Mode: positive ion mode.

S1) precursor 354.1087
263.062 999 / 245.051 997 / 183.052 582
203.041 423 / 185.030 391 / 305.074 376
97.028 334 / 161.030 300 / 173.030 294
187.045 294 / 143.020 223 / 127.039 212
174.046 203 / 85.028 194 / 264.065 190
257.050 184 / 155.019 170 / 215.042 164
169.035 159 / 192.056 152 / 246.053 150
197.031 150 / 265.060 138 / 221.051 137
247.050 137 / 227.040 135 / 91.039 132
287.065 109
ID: Ranked ion formulas (unconfirmed): C16H18F2N3O2S+ (100% of fragment height). Top candidate: [M+H]+ of C16H17F2N3O2S. Under C16H18F2N3O2S+: fragment formulas: 305.074 C15H14FN2O2S+, 265.060 C13H11F2N2S+, 263.062 C13H9F2N2O2+, 245.051 C13H7F2N2O+, 215.042 C12H5F2N2+, 203.041 C11H5F2N2+, 127.039 C4H9F2S+, 97.028 C5H5O2+, 85.028 C4H5O2+. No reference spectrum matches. It comes off at 0.2 min.

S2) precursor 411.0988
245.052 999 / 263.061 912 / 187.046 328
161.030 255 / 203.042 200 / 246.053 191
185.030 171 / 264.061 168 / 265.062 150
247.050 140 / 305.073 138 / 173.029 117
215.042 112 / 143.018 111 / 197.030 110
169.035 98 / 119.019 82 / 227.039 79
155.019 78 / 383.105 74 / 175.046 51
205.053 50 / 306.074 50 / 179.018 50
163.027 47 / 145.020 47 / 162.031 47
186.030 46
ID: Ranked ion formulas (unconfirmed): C19H18F3N2O3S+ (100% of fragment height); C19H20N2NaO5S+ (97% of fragment height). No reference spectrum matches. It comes off at 0.2 min.

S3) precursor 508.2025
166.087 999 "C9H12NO2+" / 120.081 930 "C8H10N+" / 337.105 239
167.090 110 / 365.108 89 "C14H21O11+ (loss of C7H13NO2)" / 121.085 79
163.061 55 "C6H11O5+" / 149.061 54 / 131.050 37
277.005 32 / 338.111 32 / 145.049 32
ID: Best ion formula, uncertain: C21H34NO13+. This ion alone may not settle the call. (p = 0.72). It comes off at 0.5 min.

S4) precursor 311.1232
149.060 999 "C9H9O2+ (loss of C3H11N2NaO4)" / 105.034 413 "C7H5O+" / 136.076 164 "C8H10NO+ (loss of C4H10NNaO5)"
165.057 90 / 182.083 85 / 84.045 78 "C4H6NO+"
120.080 46 "C8H10N+ (loss of C4H10NNaO6)"
ID: Best ion formula, uncertain: C12H20N2NaO6+. This spectrum alone may not be enough to confirm it. (p = 0.77). It comes off at 0.5 min.
Candidates for C12H20N2O6 [M+Na]+, with the chance of each: CC(=O)NC(CCC(=O)NC(C(=O)O)C(C)C)C(=O)O (in silico): 14%; CCCC(NC(=O)CCC(NC(C)=O)C(=O)O)C(=O)O: 6%; other: 80%

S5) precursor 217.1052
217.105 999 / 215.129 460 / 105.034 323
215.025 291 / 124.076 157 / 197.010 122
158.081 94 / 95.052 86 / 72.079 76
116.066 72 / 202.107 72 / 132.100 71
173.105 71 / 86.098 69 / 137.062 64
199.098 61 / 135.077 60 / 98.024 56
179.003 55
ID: Low-mass fragments fit 124.076 C7H10NO+. Formula: undetermined. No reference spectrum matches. It comes off at 0.6 min.

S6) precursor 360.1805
163.075 999 "C10H11O2+ (loss of C10H15NO3)" / 105.033 739 "C7H5O+" / 197.130 119
164.080 102 / 145.049 85 "C6H9O4+" / 85.029 75 "C4H5O2+"
91.039 75 "C3H7O3+" / 106.037 68 / 179.118 55
127.039 50 "C6H7O3+" / 97.027 35 / 149.059 34
ID: Tentatively Di(propylene glycol) dibenzoate, CC(COCC(C)OC(=O)c1ccccc1)OC(=O)c1ccccc1 (C20H22O5, [M+NH4]+). (p = 0.61). It comes off at 0.7 min.
Candidates for C20H22O5 [M+NH4]+, with the chance of each: Di(propylene glycol) dibenzoate, CC(COCC(C)OC(=O)c1ccccc1)OC(=O)c1ccccc1: 61%; 2-(2-benzoyloxypropoxy)propyl benzoate, CC(COC(=O)c1ccccc1)OCC(C)OC(=O)c1ccccc1: 14%; 2-(1-benzoyloxypropan-2-yloxy)propyl benzoate, CC(COC(=O)c1ccccc1)OC(C)COC(=O)c1ccccc1: 6%; 3-(3-benzoyloxypropoxy)propyl benzoate, O=C(OCCCOCCCOC(=O)c1ccccc1)c1ccccc1: 4%; other: 15%

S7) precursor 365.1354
167.070 999 "C9H11O3+ (loss of C11H11NaO2)" / 209.073 375 / 105.034 361 "C7H5O+"
233.079 358 "C11H14NaO4+ (loss of C9H8O)" / 151.037 341 "C6H8NaO3+" / 347.094 322
223.157 308 / 303.089 283 / 305.086 269
203.055 263 / 185.039 229 / 195.019 215
ID: [M+Na]+ of C20H22O5; a weak lead is Di(propylene glycol) dibenzoate, CC(COCC(C)OC(=O)c1ccccc1)OC(=O)c1ccccc1 or something close to it. This ion alone may not settle the call. (p = 0.61). It comes off at 0.8 min.

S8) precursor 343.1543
105.033 999 "C7H5O+" / 163.076 783 "C10H11O2+ (loss of C10H12O3)" / 158.085 286
164.079 86 / 280.156 83 / 106.036 76
157.083 64 / 145.049 50 "C6H9O4+ (loss of C14H14O)" / 159.088 50
97.030 40
ID: [M+H]+ of C20H22O5; probably Di(propylene glycol) dibenzoate, CC(COCC(C)OC(=O)c1ccccc1)OC(=O)c1ccccc1 or a near isomer. (p = 0.88). It comes off at 0.9 min.
Candidates for C20H22O5 [M+H]+, with the chance of each: Di(propylene glycol) dibenzoate, CC(COCC(C)OC(=O)c1ccccc1)OC(=O)c1ccccc1: 29%; 2-(2-benzoyloxypropoxy)propyl benzoate, CC(COC(=O)c1ccccc1)OCC(C)OC(=O)c1ccccc1: 15%; 3-(3-benzoyloxypropoxy)propyl benzoate, O=C(OCCCOCCCOC(=O)c1ccccc1)c1ccccc1: 11%; 2-(1-benzoyloxypropan-2-yloxy)propyl benzoate, CC(COC(=O)c1ccccc1)OC(C)COC(=O)c1ccccc1: 6%; other: 39%

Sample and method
Source: Homo sapiens
MS platform: maXis
Preparation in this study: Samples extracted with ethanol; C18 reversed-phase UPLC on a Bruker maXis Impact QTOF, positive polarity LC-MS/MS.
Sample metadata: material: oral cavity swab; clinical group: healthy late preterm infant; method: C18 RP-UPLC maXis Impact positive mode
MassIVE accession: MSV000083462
